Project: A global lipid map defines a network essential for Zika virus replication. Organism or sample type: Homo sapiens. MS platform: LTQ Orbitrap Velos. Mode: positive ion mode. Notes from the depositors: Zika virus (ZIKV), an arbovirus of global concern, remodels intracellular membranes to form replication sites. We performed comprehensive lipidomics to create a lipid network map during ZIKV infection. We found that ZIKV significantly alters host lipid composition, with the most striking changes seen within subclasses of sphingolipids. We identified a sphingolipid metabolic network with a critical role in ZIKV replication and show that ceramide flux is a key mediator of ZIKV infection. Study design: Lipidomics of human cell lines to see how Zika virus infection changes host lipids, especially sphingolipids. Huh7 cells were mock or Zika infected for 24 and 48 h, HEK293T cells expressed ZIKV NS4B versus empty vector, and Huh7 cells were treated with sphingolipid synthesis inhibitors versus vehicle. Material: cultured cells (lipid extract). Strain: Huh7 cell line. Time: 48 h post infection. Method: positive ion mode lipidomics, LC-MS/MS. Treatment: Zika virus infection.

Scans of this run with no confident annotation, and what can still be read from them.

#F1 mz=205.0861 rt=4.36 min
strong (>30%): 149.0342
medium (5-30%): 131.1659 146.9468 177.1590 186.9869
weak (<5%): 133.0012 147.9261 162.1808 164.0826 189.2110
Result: Reads as inorganic or metal-containing ion. A better scan would help confirm this.

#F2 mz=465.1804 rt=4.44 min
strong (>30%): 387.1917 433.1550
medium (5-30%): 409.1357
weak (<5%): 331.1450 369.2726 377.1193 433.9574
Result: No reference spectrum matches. Candidate ion formulas, none certain: C24H30N2NaO4S+ (score 0.12, explains 93%). Neutral losses: CH4O to 433.1550.

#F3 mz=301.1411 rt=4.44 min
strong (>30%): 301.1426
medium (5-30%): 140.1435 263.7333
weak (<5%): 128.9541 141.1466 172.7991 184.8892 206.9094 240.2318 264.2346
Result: Composition C16H22NaO4+; not identified further. Another ion of the same compound would help confirm this.

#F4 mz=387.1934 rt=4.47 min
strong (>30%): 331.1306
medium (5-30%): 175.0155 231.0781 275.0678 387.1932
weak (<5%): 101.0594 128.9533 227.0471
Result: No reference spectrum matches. Candidate ion formulas, none certain: C19H32O6P+ (score 0.10, explains 95%). Neutral losses: C4H8 to 331.1306.

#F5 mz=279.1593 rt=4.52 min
strong (>30%): 149.0234 [C8H5O3+]
medium (5-30%): 223.1917 262.1806
weak (<5%): 108.9548 109.1012 113.0299 123.1167 129.8612 181.1218 196.9279
Result: Likely formula C16H22O4 ([M+H]+, ion C16H23O4+).
Candidates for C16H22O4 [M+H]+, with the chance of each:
Dibutyl phthalate, CCCCOC(=O)c1ccccc1C(=O)OCCCC 0.30
Diisobutyl phthalate, CC(C)COC(=O)c1ccccc1C(=O)OCC(C)C 0.07
MEHP, CCCCC(CC)COC(=O)c1ccccc1C(=O)O 0.05
something else 0.58

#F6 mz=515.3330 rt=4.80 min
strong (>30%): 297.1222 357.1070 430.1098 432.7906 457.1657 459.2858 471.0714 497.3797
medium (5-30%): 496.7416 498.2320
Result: Tentative composition C26H47N2O8+. Another ion of the same compound would help confirm this. Much of the strong signal is not assigned to this ion.

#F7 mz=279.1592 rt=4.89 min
strong (>30%): 149.0235 [C8H5O3+]
medium (5-30%): 262.1801
weak (<5%): 95.0854 152.1074 181.9900 220.9718 252.9282
Result: Likely formula C16H22O4 ([M+H]+, ion C16H23O4+). Likely class: Benzene and substituted derivatives.
Candidates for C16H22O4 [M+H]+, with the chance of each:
Dibutyl phthalate, CCCCOC(=O)c1ccccc1C(=O)OCCCC 0.30
Diisobutyl phthalate, CC(C)COC(=O)c1ccccc1C(=O)OCC(C)C 0.07
MEHP, CCCCC(CC)COC(=O)c1ccccc1C(=O)O 0.05
something else 0.58

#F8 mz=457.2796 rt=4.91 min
strong (>30%): 101.0596 [C5H9O2+] 111.0440 [C6H7O2+] 129.0547 [C6H9O3+] 211.1330 [C12H19O3+] 229.1437 [C12H21O4+]
medium (5-30%): 141.0911 [C8H13O2+] 147.0654 [C6H11O4+] 147.1170 [C11H15+] 193.1223 [C12H17O2+] 339.1805 [C18H27O6+]
Result: Tentative composition C24H41O8+.

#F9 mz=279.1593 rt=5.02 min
strong (>30%): 149.0233 [C8H5O3+]
medium (5-30%): 262.1798
weak (<5%): 95.0851 [C7H11+] 109.1011 172.9653 188.7979 189.8775 212.7780 243.2106 261.2245
Result: Likely formula C16H22O4 ([M+H]+, ion C16H23O4+). Likely class: Benzene and substituted derivatives.
Candidates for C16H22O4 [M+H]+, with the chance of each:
Dibutyl phthalate, CCCCOC(=O)c1ccccc1C(=O)OCCCC 0.30
Diisobutyl phthalate, CC(C)COC(=O)c1ccccc1C(=O)OCC(C)C 0.07
MEHP, CCCCC(CC)COC(=O)c1ccccc1C(=O)O 0.05
something else 0.58

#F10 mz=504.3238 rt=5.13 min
strong (>30%): 375.1718 [C21H28O4P+] 431.2345 [C25H36O4P+]
medium (5-30%): 319.1093 [C17H20O4P+] 487.2968 [C29H44O4P+]
weak (<5%): 128.9535
Result: Tentative composition C29H47NO4P+.
Candidates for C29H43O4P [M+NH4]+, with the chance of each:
CC(C)(C)c1cc2c(c(C(C)(C)C)c1)OP(=O)(O)Oc1c(cc(C(C)(C)C)cc1C(C)(C)C)C2 0.47
something else 0.53

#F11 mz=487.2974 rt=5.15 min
strong (>30%): 375.1720 [C21H28O4P+]
medium (5-30%): 319.1096 [C17H20O4P+] 431.2347 [C25H36O4P+]
Result: [M+H]+ of C29H43O4P; best candidate, uncertain: CC(C)(C)c1cc2c(c(C(C)(C)C)c1)OP(=O)(O)Oc1c(cc(C(C)(C)C)cc1C(C)(C)C)C2. Likely class: Organic phosphoric acids and derivatives.
Candidates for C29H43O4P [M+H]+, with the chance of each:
CC(C)(C)c1cc2c(c(C(C)(C)C)c1)OP(=O)(O)Oc1c(cc(C(C)(C)C)cc1C(C)(C)C)C2 0.53
CC(C)(C)c1ccc2c(C(C)(C)C)c1Cc1c(C(C)(C)C)ccc(c1C(C)(C)C)OP(=O)(O)O2 0.04
COP1(=O)Oc2c(cc(C(C)(C)C)cc2C(C)(C)C)-c2cc(C(C)(C)C)cc(C(C)(C)C)c2O1 0.04
CC(C)(C)c1cc2c(c(C(C)(C)C)c1)Cc1c(cc(C(C)(C)C)cc1C(C)(C)C)OP(=O)(O)O2 0.04
something else 0.35

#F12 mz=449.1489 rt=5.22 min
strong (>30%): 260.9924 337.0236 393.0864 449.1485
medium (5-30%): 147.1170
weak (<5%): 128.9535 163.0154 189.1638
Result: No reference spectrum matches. No confident formula. Neutral losses: C4H8 to 393.0864. Fragments with one fitting formula: 147.1170 C11H15+.

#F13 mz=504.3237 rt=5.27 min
strong (>30%): 375.1720 [C21H28O4P+] 431.2348 [C25H36O4P+]
medium (5-30%): 319.1095 [C17H20O4P+] 487.2968 [C29H44O4P+]
Result: Tentative composition C29H47NO4P+.
Candidates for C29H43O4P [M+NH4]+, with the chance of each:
CC(C)(C)c1cc2c(c(C(C)(C)C)c1)OP(=O)(O)Oc1c(cc(C(C)(C)C)cc1C(C)(C)C)C2 0.47
something else 0.53

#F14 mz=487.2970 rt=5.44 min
strong (>30%): 375.1719 [C21H28O4P+]
medium (5-30%): 319.1095 [C17H20O4P+] 431.2350 [C25H36O4P+]
weak (<5%): 263.0460
Result: [M+H]+ of C29H43O4P; best candidate, uncertain: CC(C)(C)c1cc2c(c(C(C)(C)C)c1)OP(=O)(O)Oc1c(cc(C(C)(C)C)cc1C(C)(C)C)C2.
Candidates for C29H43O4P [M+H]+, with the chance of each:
CC(C)(C)c1cc2c(c(C(C)(C)C)c1)OP(=O)(O)Oc1c(cc(C(C)(C)C)cc1C(C)(C)C)C2 0.54
CC(C)(C)c1ccc2c(C(C)(C)C)c1Cc1c(C(C)(C)C)ccc(c1C(C)(C)C)OP(=O)(O)O2 0.04
COP1(=O)Oc2c(cc(C(C)(C)C)cc2C(C)(C)C)-c2cc(C(C)(C)C)cc(C(C)(C)C)c2O1 0.04
CC(C)(C)c1cc2c(c(C(C)(C)C)c1)Cc1c(cc(C(C)(C)C)cc1C(C)(C)C)OP(=O)(O)O2 0.04
something else 0.34

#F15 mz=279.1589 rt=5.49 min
strong (>30%): 149.0234 [C8H5O3+]
weak (<5%): 99.9615 109.1009 120.8565 129.9703 166.1925 240.2767 262.1809
Result: Likely formula C16H22O4 ([M+H]+, ion C16H23O4+). Likely class: Benzene and substituted derivatives.
Candidates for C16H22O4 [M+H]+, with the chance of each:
Dibutyl phthalate, CCCCOC(=O)c1ccccc1C(=O)OCCCC 0.30
Diisobutyl phthalate, CC(C)COC(=O)c1ccccc1C(=O)OCC(C)C 0.07
MEHP, CCCCC(CC)COC(=O)c1ccccc1C(=O)O 0.05
something else 0.58

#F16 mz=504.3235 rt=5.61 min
strong (>30%): 375.1722 [C21H28O4P+] 431.2351 [C25H36O4P+]
medium (5-30%): 319.1100 [C17H20O4P+] 487.2970 [C29H44O4P+]
Result: Tentative composition C29H47NO4P+.
Candidates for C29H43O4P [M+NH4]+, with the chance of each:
CC(C)(C)c1cc2c(c(C(C)(C)C)c1)OP(=O)(O)Oc1c(cc(C(C)(C)C)cc1C(C)(C)C)C2 0.47
something else 0.53

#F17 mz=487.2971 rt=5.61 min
strong (>30%): 375.1720 [C21H28O4P+]
medium (5-30%): 319.1095 [C17H20O4P+] 431.2348 [C25H36O4P+]
weak (<5%): 263.0465 487.2980 [precursor]
Result: [M+H]+ of C29H43O4P; best candidate, uncertain: CC(C)(C)c1cc2c(c(C(C)(C)C)c1)OP(=O)(O)Oc1c(cc(C(C)(C)C)cc1C(C)(C)C)C2. Likely class: Organic phosphoric acids and derivatives.
Candidates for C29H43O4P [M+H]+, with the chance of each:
CC(C)(C)c1cc2c(c(C(C)(C)C)c1)OP(=O)(O)Oc1c(cc(C(C)(C)C)cc1C(C)(C)C)C2 0.54
CC(C)(C)c1ccc2c(C(C)(C)C)c1Cc1c(C(C)(C)C)ccc(c1C(C)(C)C)OP(=O)(O)O2 0.04
COP1(=O)Oc2c(cc(C(C)(C)C)cc2C(C)(C)C)-c2cc(C(C)(C)C)cc(C(C)(C)C)c2O1 0.04
CC(C)(C)c1cc2c(c(C(C)(C)C)c1)Cc1c(cc(C(C)(C)C)cc1C(C)(C)C)OP(=O)(O)O2 0.04
something else 0.34

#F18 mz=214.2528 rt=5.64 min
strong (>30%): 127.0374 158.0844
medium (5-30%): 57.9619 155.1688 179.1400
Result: Composition C14H32N+; not identified further. Much of the strong signal is not assigned to this ion.

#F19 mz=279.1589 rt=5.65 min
strong (>30%): 149.0234 [C8H5O3+]
weak (<5%): 95.8972 95.9877 102.0768 249.3053 262.1798
Result: Likely formula C16H22O4 ([M+H]+, ion C16H23O4+). Likely class: Benzene and substituted derivatives.
Candidates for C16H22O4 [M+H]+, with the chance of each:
Dibutyl phthalate, CCCCOC(=O)c1ccccc1C(=O)OCCCC 0.29
Diisobutyl phthalate, CC(C)COC(=O)c1ccccc1C(=O)OCC(C)C 0.08
Octyl hydrogen phthalate, CCCCCCCCOC(=O)c1ccccc1C(=O)O 0.06
something else 0.57

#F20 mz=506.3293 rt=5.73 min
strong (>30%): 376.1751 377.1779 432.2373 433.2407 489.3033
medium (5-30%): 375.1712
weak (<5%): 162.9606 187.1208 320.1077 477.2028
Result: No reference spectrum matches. Candidate ion formulas, none certain: C29H48NO4S+ (score 0.44, explains 55%). Neutral losses: NH3 to 489.3033.

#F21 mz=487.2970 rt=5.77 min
strong (>30%): 375.1719 [C21H28O4P+]
medium (5-30%): 319.1094 [C17H20O4P+] 431.2346 [C25H36O4P+]
Result: [M+H]+ of C29H43O4P; best candidate, uncertain: CC(C)(C)c1cc2c(c(C(C)(C)C)c1)OP(=O)(O)Oc1c(cc(C(C)(C)C)cc1C(C)(C)C)C2. Likely class: Organic phosphoric acids and derivatives.
Candidates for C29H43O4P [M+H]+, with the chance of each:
CC(C)(C)c1cc2c(c(C(C)(C)C)c1)OP(=O)(O)Oc1c(cc(C(C)(C)C)cc1C(C)(C)C)C2 0.53
CC(C)(C)c1ccc2c(C(C)(C)C)c1Cc1c(C(C)(C)C)ccc(c1C(C)(C)C)OP(=O)(O)O2 0.04
COP1(=O)Oc2c(cc(C(C)(C)C)cc2C(C)(C)C)-c2cc(C(C)(C)C)cc(C(C)(C)C)c2O1 0.04
CC(C)(C)c1cc2c(c(C(C)(C)C)c1)Cc1c(cc(C(C)(C)C)cc1C(C)(C)C)OP(=O)(O)O2 0.04
something else 0.35

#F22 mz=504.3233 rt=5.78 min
strong (>30%): 375.1719 [C21H28O4P+] 431.2347 [C25H36O4P+]
medium (5-30%): 319.1097 [C17H20O4P+] 487.2969 [C29H44O4P+]
Result: Tentative composition C29H47NO4P+.
Candidates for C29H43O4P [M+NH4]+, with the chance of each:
CC(C)(C)c1cc2c(c(C(C)(C)C)c1)OP(=O)(O)Oc1c(cc(C(C)(C)C)cc1C(C)(C)C)C2 0.47
something else 0.53

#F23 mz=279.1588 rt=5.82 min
strong (>30%): 149.0234 [C8H5O3+]
weak (<5%): 96.0874 119.0281 160.2041 168.8576 191.8447 261.2219 262.1805 267.1524
Result: Likely formula C16H22O4 ([M+H]+, ion C16H23O4+).
Candidates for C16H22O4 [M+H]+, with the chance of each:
Dibutyl phthalate, CCCCOC(=O)c1ccccc1C(=O)OCCCC 0.30
Diisobutyl phthalate, CC(C)COC(=O)c1ccccc1C(=O)OCC(C)C 0.11
MEHP, CCCCC(CC)COC(=O)c1ccccc1C(=O)O 0.07
Octyl hydrogen phthalate, CCCCCCCCOC(=O)c1ccccc1C(=O)O 0.05
something else 0.47

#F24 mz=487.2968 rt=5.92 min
strong (>30%): 375.1720 [C21H28O4P+]
medium (5-30%): 319.1094 [C17H20O4P+] 431.2349 [C25H36O4P+]
weak (<5%): 263.0452 487.2969 [precursor]
Result: [M+H]+ of C29H43O4P; best candidate, uncertain: CC(C)(C)c1cc2c(c(C(C)(C)C)c1)OP(=O)(O)Oc1c(cc(C(C)(C)C)cc1C(C)(C)C)C2. Likely class: Organic phosphoric acids and derivatives.
Candidates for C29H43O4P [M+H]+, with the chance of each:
CC(C)(C)c1cc2c(c(C(C)(C)C)c1)OP(=O)(O)Oc1c(cc(C(C)(C)C)cc1C(C)(C)C)C2 0.54
CC(C)(C)c1ccc2c(C(C)(C)C)c1Cc1c(C(C)(C)C)ccc(c1C(C)(C)C)OP(=O)(O)O2 0.04
COP1(=O)Oc2c(cc(C(C)(C)C)cc2C(C)(C)C)-c2cc(C(C)(C)C)cc(C(C)(C)C)c2O1 0.04
CC(C)(C)c1cc2c(c(C(C)(C)C)c1)Cc1c(cc(C(C)(C)C)cc1C(C)(C)C)OP(=O)(O)O2 0.04
something else 0.34

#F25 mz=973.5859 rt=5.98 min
strong (>30%): 375.1720 [C21H28O4P+] 431.2362
medium (5-30%): 319.1073 [C10H25O7P2+] 376.1528 487.2992
weak (<5%): 276.7972 342.1336 414.3905 417.0656 809.1378
Result: Tentative composition C58H87O8P2+.
Candidates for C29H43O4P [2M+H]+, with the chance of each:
CC(C)(C)c1cc2c(c(C(C)(C)C)c1)OP(=O)(O)Oc1c(cc(C(C)(C)C)cc1C(C)(C)C)C2 0.30
something else 0.70

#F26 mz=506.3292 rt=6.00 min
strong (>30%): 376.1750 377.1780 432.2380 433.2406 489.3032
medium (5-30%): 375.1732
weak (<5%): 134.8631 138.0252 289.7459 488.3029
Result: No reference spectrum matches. Candidate ion formulas, none certain: C29H48NO4S+ (score 0.61, explains 55%). Assuming C29H48NO4S+: main product ions: 489.3032 C29H45O4S+, 433.2406 C25H37O4S+, 377.1780 C21H29O4S+. Neutral losses: NH3 to 489.3032.

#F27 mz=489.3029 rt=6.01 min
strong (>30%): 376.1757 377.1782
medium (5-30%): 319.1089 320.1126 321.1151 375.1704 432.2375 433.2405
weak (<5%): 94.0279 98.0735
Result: Tentative composition C29H44O4P+. What was isolated is the M+2 isotope of that ion.

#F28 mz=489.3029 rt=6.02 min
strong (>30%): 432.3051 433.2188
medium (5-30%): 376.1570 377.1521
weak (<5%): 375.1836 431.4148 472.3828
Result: Tentative composition C29H44O4P+. What was isolated is the M+2 isotope of that ion.

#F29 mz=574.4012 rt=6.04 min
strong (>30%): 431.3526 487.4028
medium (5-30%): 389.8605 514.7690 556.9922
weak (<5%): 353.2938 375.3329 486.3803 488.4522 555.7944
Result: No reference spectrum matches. Candidate ion formulas, none certain: C34H57NO4P+ (score 0.09, explains 53%).

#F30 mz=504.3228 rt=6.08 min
strong (>30%): 375.1720 [C21H28O4P+] 431.2349 [C25H36O4P+]
medium (5-30%): 319.1101 [C17H20O4P+] 487.2972 [C29H44O4P+]
Result: Tentative composition C29H47NO4P+.
Candidates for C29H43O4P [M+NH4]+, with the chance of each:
CC(C)(C)c1cc2c(c(C(C)(C)C)c1)OP(=O)(O)Oc1c(cc(C(C)(C)C)cc1C(C)(C)C)C2 0.47
something else 0.53

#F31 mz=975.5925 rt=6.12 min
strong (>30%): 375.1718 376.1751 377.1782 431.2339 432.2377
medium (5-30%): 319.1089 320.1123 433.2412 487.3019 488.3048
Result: Tentative composition C58H87O8P2+. What was isolated is the M+2 isotope of that ion.

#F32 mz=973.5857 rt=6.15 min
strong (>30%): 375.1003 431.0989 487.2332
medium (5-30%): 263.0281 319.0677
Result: Tentative composition C58H87O8P2+. A better scan would help confirm this.

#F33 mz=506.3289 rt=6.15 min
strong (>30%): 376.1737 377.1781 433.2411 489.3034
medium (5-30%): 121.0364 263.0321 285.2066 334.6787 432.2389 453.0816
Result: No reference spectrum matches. Candidate ion formulas, none certain: C29H48NO4S+ (score 0.51, explains 51%); C23H49NNaO9+ (score 0.10, explains 53%). Assuming C29H48NO4S+: peaks explained: 489.3034 C29H45O4S+, 433.2411 C25H37O4S+, 377.1781 C21H29O4S+, 285.2066 C16H29O4+. Neutral losses: NH3 to 489.3034.

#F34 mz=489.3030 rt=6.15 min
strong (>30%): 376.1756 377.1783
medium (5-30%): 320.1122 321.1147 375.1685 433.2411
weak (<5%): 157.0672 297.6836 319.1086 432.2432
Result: Tentative composition C29H44O4P+. What was isolated is the M+2 isotope of that ion.
